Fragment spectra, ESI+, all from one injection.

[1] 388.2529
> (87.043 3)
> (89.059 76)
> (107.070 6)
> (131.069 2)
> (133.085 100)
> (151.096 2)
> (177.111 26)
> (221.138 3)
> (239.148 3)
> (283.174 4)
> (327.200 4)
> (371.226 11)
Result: [M+NH4]+ of C16H34O9, probably Octaethylene glycol, OCCOCCOCCOCCOCCOCCOCCOCCO. (p = 0.90). Eluted at 3.1 min.
Peak formulas, by exact mass: 89.059 C4H9O2+; 107.070 C4H11O3+; 133.085 C6H13O3+; 177.111 C8H17O4+; 327.200 C14H31O8+ (C2H7NO lost); 371.226 C16H35O9+ (NH3 lost)
Structure candidates for C16H34O9 [M+NH4]+, most likely first: Octaethylene glycol, OCCOCCOCCOCCOCCOCCOCCOCCO, p=0.90; not listed, p=0.10

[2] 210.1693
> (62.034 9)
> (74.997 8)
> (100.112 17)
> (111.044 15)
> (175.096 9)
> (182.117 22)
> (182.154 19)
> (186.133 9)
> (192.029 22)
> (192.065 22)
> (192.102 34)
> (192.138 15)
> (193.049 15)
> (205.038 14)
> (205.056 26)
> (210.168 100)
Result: Best ion formula, uncertain: C9H24NO4+. Another ion of the same compound would help confirm this. Eluted at 1.8 min.

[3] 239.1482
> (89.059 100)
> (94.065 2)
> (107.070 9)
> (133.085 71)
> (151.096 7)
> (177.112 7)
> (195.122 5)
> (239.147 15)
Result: Tentatively pentaethylene glycol, OCCOCCOCCOCCOCCO (C10H22O6, [M+H]+). (p = 0.61). Eluted at 1.9 min.
Peak formulas, by exact mass: 89.059 C4H9O2+; 107.070 C4H11O3+; 133.085 C6H13O3+; 151.096 C6H15O4+ (C4H8O2 lost); 177.112 C8H17O4+ (C2H6O2 lost); 195.122 C8H19O5+ (C2H4O lost); 239.147 C10H23O6+ (precursor)
Structure candidates for C10H22O6 [M+H]+, most likely first: pentaethylene glycol, OCCOCCOCCOCCOCCO, p=0.61; not listed, p=0.39

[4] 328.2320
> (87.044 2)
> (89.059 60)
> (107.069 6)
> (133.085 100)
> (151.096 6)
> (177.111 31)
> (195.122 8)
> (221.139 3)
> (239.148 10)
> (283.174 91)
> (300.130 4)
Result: Tentatively CCOCCOCCOCCOCCOCCOCCO (C14H30O7, [M+NH4]+). Likely class: Organooxygen compounds. (p = 0.63). Eluted at 2.3 min.
Peak formulas, by exact mass: 89.059 C4H9O2+; 107.069 C4H11O3+; 133.085 C6H13O3+; 151.096 C6H15O4+; 177.111 C8H17O4+; 195.122 C8H19O5+; 239.148 C10H23O6+ (C4H11NO lost); 283.174 C12H27O7+ (C2H7N lost)
Structure candidates for C14H30O7 [M+NH4]+, most likely first: CCOCCOCCOCCOCCOCCOCCO, p=0.63; not listed, p=0.37

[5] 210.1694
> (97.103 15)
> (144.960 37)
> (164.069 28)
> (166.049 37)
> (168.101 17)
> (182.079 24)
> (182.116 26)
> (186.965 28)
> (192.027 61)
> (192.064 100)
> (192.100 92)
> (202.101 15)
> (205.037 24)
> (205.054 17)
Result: Best ion formula, uncertain: C9H24NO4+. Another ion of the same compound would help confirm this. Eluted at 2.0 min.

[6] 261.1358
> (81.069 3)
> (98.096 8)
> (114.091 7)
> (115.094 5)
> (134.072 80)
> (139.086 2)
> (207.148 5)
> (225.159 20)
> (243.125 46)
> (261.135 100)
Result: Best ion formula, uncertain: C12H22ClN2O2+. (p = 0.68). Eluted at 3.2 min.
Peak formulas, by exact mass: 98.096 C6H12N+; 114.091 C6H12NO+; 134.072 C6H13ClN+; 207.148 C12H19N2O+ (H3ClO lost); 225.159 C12H21N2O2+ (HCl lost); 243.125 C12H20ClN2O+ (H2O lost); 261.135 C12H22ClN2O2+ (precursor)

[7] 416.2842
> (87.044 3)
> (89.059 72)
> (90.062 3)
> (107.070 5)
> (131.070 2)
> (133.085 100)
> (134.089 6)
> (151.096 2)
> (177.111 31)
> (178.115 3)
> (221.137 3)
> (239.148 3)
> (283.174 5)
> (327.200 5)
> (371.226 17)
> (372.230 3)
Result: Likely formula C18H38O9 ([M+NH4]+, ion C18H42NO9+). (p = 0.84). Eluted at 3.1 min.
Peak formulas, by exact mass: 89.059 C4H9O2+; 107.070 C4H11O3+; 133.085 C6H13O3+; 177.111 C8H17O4+; 283.174 C12H27O7+; 327.200 C14H31O8+ (C4H11NO lost); 371.226 C16H35O9+ (C2H7N lost)
Structure candidates for C18H38O9 [M+NH4]+, most likely first: 3,6,9,12,15,18,21,24-octaoxahexacosan-1-ol, CCOCCOCCOCCOCCOCCOCCOCCOCCO, p=0.41; not listed, p=0.59

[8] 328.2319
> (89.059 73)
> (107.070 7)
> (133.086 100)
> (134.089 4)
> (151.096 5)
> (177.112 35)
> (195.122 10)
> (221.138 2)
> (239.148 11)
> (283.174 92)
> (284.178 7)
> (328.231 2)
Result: Tentatively CCOCCOCCOCCOCCOCCOCCO (C14H30O7, [M+NH4]+). Likely class: Organooxygen compounds. (p = 0.63). Eluted at 2.5 min.
Peak formulas, by exact mass: 89.059 C4H9O2+; 107.070 C4H11O3+; 133.086 C6H13O3+; 151.096 C6H15O4+; 177.112 C8H17O4+; 195.122 C8H19O5+; 239.148 C10H23O6+ (C4H11NO lost); 283.174 C12H27O7+ (C2H7N lost); 328.231 C14H34NO7+ (precursor)
Structure candidates for C14H30O7 [M+NH4]+, most likely first: CCOCCOCCOCCOCCOCCOCCO, p=0.63; not listed, p=0.37

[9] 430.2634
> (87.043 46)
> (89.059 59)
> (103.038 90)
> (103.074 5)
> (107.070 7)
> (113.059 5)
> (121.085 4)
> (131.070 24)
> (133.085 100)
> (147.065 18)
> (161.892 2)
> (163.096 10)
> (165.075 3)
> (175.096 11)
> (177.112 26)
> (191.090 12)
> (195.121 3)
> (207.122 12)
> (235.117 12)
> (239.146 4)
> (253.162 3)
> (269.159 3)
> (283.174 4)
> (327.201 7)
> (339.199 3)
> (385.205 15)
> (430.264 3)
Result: Tentatively CCOC(=O)COCCOCCOCCOCCOCCOCCOCCO (C18H36O10, [M+NH4]+). Likely class: Carboxylic acids and derivatives. (p = 0.68). Eluted at 3.2 min.
Peak formulas, by exact mass: 87.043 C4H7O2+; 89.059 C4H9O2+; 103.038 C4H7O3+; 103.074 C5H11O2+; 107.070 C4H11O3+; 113.059 C6H9O2+; 131.070 C6H11O3+; 133.085 C6H13O3+; 147.065 C6H11O4+; 163.096 C7H15O4+; 175.096 C8H15O4+; 177.112 C8H17O4+; 191.090 C8H15O5+; 207.122 C9H19O5+; 235.117 C10H19O6+; 327.201 C14H31O8+; 385.205 C16H33O10+ (C2H7N lost); 430.264 C18H40NO10+ (precursor)
Structure candidates for C18H36O10 [M+NH4]+, most likely first: CCOC(=O)COCCOCCOCCOCCOCCOCCOCCO, p=0.68; COC(=O)CCOCCOCCOCCOCCOCCOCCOCCO, p=0.05; not listed, p=0.27

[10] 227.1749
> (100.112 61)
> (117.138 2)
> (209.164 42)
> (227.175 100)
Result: Tentatively 1,8-diazacyclotetradecane-2,7-dione, O=C1CCCCC(=O)NCCCCCCN1 (C12H22N2O2, [M+H]+). (p = 0.65). Eluted at 2.9 min.
Peak formulas, by exact mass: 100.112 C6H14N+; 209.164 C12H21N2O+ (H2O lost); 227.175 C12H23N2O2+ (precursor)
Structure candidates for C12H22N2O2 [M+H]+, most likely first: 1,8-diazacyclotetradecane-2,7-dione, O=C1CCCCC(=O)NCCCCCCN1, p=0.65; not listed, p=0.35

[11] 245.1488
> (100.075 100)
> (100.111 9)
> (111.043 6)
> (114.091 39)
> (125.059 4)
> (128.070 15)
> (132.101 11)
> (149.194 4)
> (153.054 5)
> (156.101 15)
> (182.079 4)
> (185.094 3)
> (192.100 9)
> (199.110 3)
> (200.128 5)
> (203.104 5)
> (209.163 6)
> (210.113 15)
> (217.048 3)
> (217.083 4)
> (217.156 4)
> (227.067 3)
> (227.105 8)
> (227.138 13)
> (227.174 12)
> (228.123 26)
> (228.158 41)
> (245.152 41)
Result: Likely formula C11H20N2O4 ([M+H]+, ion C11H21N2O4+). (p = 0.73). Eluted at 2.0 min.
Peak formulas, by exact mass: 100.075 C5H10NO+; 100.111 C6H14N+; 111.043 C6H7O2+; 114.091 C6H12NO+; 128.070 C6H10NO2+; 132.101 C6H14NO2+; 153.054 C8H9O3+ (C3H12N2O lost); 156.101 C8H14NO2+ (C3H7NO2 lost); 200.128 C10H18NO3+ (CH3NO lost); 227.138 C11H19N2O3+ (H2O lost); 228.123 C11H18NO4+ (NH3 lost)

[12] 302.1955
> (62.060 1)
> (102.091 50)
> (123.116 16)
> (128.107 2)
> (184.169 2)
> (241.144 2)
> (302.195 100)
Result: Tentatively CC1(C)CC(OC(=O)CCC(=O)O)CC(C)(C)N1CCO (C15H27NO5, [M+H]+). (p = 0.65). Eluted at 1.9 min.
Peak formulas, by exact mass: 102.091 C5H12NO+; 123.116 C9H15+; 184.169 C11H22NO+; 302.195 C15H28NO5+ (precursor)
Structure candidates for C15H27NO5 [M+H]+, most likely first: CC1(C)CC(OC(=O)CCC(=O)O)CC(C)(C)N1CCO, p=0.65; CC1(C)CC(O)CC(C)(C)N1CCOC(=O)CCC(=O)O, p=0.05; CCON1C(C)(C)CC(OC(=O)CCC(=O)O)CC1(C)C, p=0.04; CC(O)N1C(C)(C)CC(OC(=O)CCC(=O)O)CC1(C)C, p=0.03; not listed, p=0.23

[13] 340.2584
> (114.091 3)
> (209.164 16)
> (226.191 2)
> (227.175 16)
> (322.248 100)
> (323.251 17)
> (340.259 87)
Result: [M+H]+ of C18H33N3O3, probably O=C1CCCCCNC(=O)CCCCCNC(=O)CCCCCN1. Likely class: Lactams. (p = 0.75). Eluted at 3.3 min.
Peak formulas, by exact mass: 209.164 C12H21N2O+; 227.175 C12H23N2O2+; 322.248 C18H32N3O2+ (H2O lost); 340.259 C18H34N3O3+ (precursor)
Structure candidates for C18H33N3O3 [M+H]+, most likely first: O=C1CCCCCNC(=O)CCCCCNC(=O)CCCCCN1, p=0.75; not listed, p=0.25

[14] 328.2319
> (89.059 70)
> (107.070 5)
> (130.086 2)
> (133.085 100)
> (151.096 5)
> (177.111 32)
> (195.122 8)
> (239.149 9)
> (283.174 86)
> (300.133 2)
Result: Tentatively CCOCCOCCOCCOCCOCCOCCO (C14H30O7, [M+NH4]+). Likely class: Organooxygen compounds. (p = 0.63). Eluted at 2.3 min.
Peak formulas, by exact mass: 89.059 C4H9O2+; 107.070 C4H11O3+; 133.085 C6H13O3+; 151.096 C6H15O4+; 177.111 C8H17O4+; 195.122 C8H19O5+; 239.149 C10H23O6+ (C4H11NO lost); 283.174 C12H27O7+ (C2H7N lost)
Structure candidates for C14H30O7 [M+NH4]+, most likely first: CCOCCOCCOCCOCCOCCOCCO, p=0.63; not listed, p=0.37

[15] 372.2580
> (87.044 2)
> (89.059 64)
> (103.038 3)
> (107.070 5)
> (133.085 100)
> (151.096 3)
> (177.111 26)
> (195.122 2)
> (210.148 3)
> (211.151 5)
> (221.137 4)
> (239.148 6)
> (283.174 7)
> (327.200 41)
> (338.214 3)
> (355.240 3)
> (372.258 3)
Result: Likely formula C16H34O8 ([M+NH4]+, ion C16H38NO8+). Likely class: Organooxygen compounds. (p = 0.86). Eluted at 3.0 min.
Peak formulas, by exact mass: 89.059 C4H9O2+; 107.070 C4H11O3+; 133.085 C6H13O3+; 177.111 C8H17O4+; 239.148 C10H23O6+; 283.174 C12H27O7+ (C4H11NO lost); 327.200 C14H31O8+ (C2H7N lost); 372.258 C16H38NO8+ (precursor)
Structure candidates for C16H34O8 [M+NH4]+, most likely first: CCOCCOCCOCCOCCOCCOCCOCCO, p=0.30; CCC(O)COCCOCCOCCOCCOCCOCCO, p=0.05; not listed, p=0.65

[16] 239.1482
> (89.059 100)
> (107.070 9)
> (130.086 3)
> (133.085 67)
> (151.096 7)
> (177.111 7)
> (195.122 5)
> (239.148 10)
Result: Tentatively pentaethylene glycol, OCCOCCOCCOCCOCCO (C10H22O6, [M+H]+). Likely class: Organooxygen compounds. (p = 0.61). Eluted at 2.1 min.
Peak formulas, by exact mass: 89.059 C4H9O2+; 107.070 C4H11O3+; 133.085 C6H13O3+; 151.096 C6H15O4+ (C4H8O2 lost); 177.111 C8H17O4+ (C2H6O2 lost); 195.122 C8H19O5+ (C2H4O lost); 239.148 C10H23O6+ (precursor)
Structure candidates for C10H22O6 [M+H]+, most likely first: pentaethylene glycol, OCCOCCOCCOCCOCCO, p=0.61; not listed, p=0.39

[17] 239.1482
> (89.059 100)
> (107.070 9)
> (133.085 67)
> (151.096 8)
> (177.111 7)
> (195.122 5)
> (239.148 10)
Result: Tentatively pentaethylene glycol, OCCOCCOCCOCCOCCO (C10H22O6, [M+H]+). Likely class: Organooxygen compounds. (p = 0.61). Eluted at 2.1 min.
Peak formulas, by exact mass: 89.059 C4H9O2+; 107.070 C4H11O3+; 133.085 C6H13O3+; 151.096 C6H15O4+ (C4H8O2 lost); 177.111 C8H17O4+ (C2H6O2 lost); 195.122 C8H19O5+ (C2H4O lost); 239.148 C10H23O6+ (precursor)
Structure candidates for C10H22O6 [M+H]+, most likely first: pentaethylene glycol, OCCOCCOCCOCCOCCO, p=0.61; not listed, p=0.39

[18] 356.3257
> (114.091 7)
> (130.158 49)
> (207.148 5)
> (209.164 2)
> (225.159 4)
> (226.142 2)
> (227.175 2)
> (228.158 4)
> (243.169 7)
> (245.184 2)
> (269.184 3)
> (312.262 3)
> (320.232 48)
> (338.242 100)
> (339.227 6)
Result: Small ions: 130.158 C8H20N+, 114.091 C6H12NO+. No confident formula. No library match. Eluted at 2.6 min.

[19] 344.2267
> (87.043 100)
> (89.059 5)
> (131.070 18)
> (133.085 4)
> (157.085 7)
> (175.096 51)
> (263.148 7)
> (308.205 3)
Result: Tentatively heptaethylene glycol, OCCOCCOCCOCCOCCOCCOCCO (C14H30O8, [M+NH4]+). (p = 0.67). Eluted at 2.3 min.
Peak formulas, by exact mass: 87.043 C4H7O2+; 89.059 C4H9O2+; 131.070 C6H11O3+; 157.085 C8H13O3+; 175.096 C8H15O4+; 263.148 C12H23O6+ (C2H11NO2 lost)
Structure candidates for C14H30O8 [M+NH4]+, most likely first: heptaethylene glycol, OCCOCCOCCOCCOCCOCCOCCO, p=0.67; not listed, p=0.33

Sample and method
Source given for the study: environmental samples
MS platform: LTQ Orbitrap Elite
Run details: material: sea spray aerosol on filter
Study: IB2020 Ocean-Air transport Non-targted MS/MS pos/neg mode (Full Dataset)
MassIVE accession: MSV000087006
